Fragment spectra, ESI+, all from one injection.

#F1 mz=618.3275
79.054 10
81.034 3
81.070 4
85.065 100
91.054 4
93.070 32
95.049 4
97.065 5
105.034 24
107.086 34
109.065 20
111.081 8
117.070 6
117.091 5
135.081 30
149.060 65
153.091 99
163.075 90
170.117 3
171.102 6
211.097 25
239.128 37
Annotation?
Tentative formulas, best first: C33H48NO10+ (100% of fragment height). If right, neutral C33H44O10, [M+NH4]+. If C33H48NO10+: fragments: 239.128 C13H19O4+, 211.097 C11H15O4+, 171.102 C9H15O3+, 163.075 C10H11O2+, 153.091 C9H13O2+, 149.060 C9H9O2+, 135.081 C9H11O+, 117.091 C6H13O2+, 117.070 C9H9+, 111.081 C7H11O+, 109.065 C7H9O+, 107.086 C8H11+, 105.034 C7H5O+, 97.065 C6H9O+, 95.049 C6H7O+, 93.070 C7H9+, 91.054 C7H7+, 85.065 C5H9O+, 81.070 C6H9+, 79.054 C6H7+. RT 10.9 min.

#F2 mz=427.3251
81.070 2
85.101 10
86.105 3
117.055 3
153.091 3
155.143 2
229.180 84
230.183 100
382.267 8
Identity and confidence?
Tentative composition C24H44NO5+. The selected precursor is its M+1 isotope peak. RT 10.9 min.

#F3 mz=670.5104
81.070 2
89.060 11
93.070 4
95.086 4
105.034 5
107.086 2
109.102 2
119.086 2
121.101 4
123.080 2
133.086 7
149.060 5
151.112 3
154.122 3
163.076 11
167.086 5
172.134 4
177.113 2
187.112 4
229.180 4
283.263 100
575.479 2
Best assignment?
Tentative composition C34H72NO11+. Estimated probability 0.57. RT 11.5 min.
Fragment ions: 283.263 C18H35O2+; 167.086 C13H11+; 163.076 C10H11O2+; 149.060 C9H9O2+; 133.086 C6H13O3+; 105.034 C7H5O+; 95.086 C7H11+; 89.060 C4H9O2+

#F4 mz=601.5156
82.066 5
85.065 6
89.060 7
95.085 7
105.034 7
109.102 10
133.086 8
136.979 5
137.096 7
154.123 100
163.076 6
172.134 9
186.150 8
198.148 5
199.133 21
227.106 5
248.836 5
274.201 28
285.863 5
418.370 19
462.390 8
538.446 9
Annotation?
Tentative formulas, best first: C34H69N2O6+ (59% of fragment height). Small ions: 172.134 C9H18NO2+, 154.123 C9H16NO+, 137.096 C9H13O+, 133.086 C6H13O3+, 109.102 C8H13+, 95.085 C7H11+, 89.060 C4H9O2+, 85.065 C5H9O+. RT 11.6 min.

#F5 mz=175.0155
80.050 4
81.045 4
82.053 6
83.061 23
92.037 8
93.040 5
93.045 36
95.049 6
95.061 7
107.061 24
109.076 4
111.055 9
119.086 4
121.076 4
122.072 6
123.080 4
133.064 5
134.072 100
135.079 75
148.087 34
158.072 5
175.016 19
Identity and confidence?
Tentative composition C6H8O4P+. Some main peaks are unassigned, so the spectrum may be mixed. RT 11.7 min.

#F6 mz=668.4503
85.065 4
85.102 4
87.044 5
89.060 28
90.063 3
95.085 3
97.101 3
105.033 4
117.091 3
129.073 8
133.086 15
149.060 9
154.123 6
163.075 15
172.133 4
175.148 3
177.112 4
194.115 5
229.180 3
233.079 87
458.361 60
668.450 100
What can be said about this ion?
Tentative composition C33H67NO10P+. This spectrum alone may not be enough to confirm it. Estimated probability 0.54. RT 11.8 min.
Fragment ions: 668.450 C33H67NO10P+ (precursor); 233.079 C6H18O7P+; 177.112 C8H17O4+; 172.133 C9H18NO2+; 163.075 C10H11O2+; 154.123 C9H16NO+; 149.060 C9H9O2+; 133.086 C6H13O3+; 105.033 C7H5O+; 89.060 C4H9O2+; 87.044 C4H7O2+; 85.102 C6H13+; 85.065 C5H9O+

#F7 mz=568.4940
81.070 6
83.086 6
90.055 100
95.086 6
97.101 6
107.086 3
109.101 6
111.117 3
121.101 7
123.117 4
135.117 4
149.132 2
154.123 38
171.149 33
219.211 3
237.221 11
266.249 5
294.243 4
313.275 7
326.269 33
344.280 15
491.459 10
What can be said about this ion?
Likely formula C34H65NO5 ([M+H]+, ion C34H66NO5+). Estimated probability 0.96. RT 12.5 min.
Candidates for C34H65NO5 [M+H]+, with the chance of each: COC(=O)CNC(=O)CC(CCCCCCCCCCC(C)C)OC(=O)CCCCCCCCCCCC(C)C (in silico), p=0.08; CCCCCCCCCCCCCC(CC(=O)NCC(=O)OC)OC(=O)CCCCCCCCCCCC(C)C (in silico), p=0.07; other, p=0.85
Fragment ions: 344.280 C19H38NO4+; 326.269 C19H36NO3+; 313.275 C19H37O3+; 266.249 C17H32NO+; 237.221 C16H29O+; 154.123 C9H16NO+; 135.117 C10H15+; 121.101 C9H13+; 109.101 C8H13+; 97.101 C7H13+; 95.086 C7H11+; 90.055 C3H8NO2+; 83.086 C6H11+; 81.070 C6H9+

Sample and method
Source given for the study: environmental samples
MS platform: Q Exactive
Study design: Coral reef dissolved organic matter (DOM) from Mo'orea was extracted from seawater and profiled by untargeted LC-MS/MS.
Material: seawater DOM (PPL extract)
Setting: coral reef, Mo'orea
Method: Q Exactive LC-MS/MS, PPL extract
Title: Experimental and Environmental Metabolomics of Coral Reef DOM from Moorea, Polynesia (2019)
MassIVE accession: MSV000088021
